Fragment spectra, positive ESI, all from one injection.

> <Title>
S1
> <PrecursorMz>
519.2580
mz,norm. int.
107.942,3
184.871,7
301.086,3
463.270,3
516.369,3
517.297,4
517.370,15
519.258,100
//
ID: Ion formula probably C27H34F3N4O3+. A better scan would help confirm this. tR 7.6 min.

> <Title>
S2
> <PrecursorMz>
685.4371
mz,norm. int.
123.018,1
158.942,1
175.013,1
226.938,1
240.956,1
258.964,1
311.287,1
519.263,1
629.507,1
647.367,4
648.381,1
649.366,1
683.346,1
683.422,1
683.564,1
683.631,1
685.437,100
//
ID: Ion formula probably C42H63NaO4P+. Another ion of the same compound would help confirm this. tR 7.7 min.

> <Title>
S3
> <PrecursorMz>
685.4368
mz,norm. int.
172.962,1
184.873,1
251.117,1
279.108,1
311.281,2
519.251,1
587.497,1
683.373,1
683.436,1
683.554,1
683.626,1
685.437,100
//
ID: Ion formula C42H63NaO4P+; adduct and structure open. Another ion of the same compound would help confirm this. tR 7.6 min.

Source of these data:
MS platform: impact HD
Run type: pooled QC
Project: Human Skin Microbiome Isolates
Keywords: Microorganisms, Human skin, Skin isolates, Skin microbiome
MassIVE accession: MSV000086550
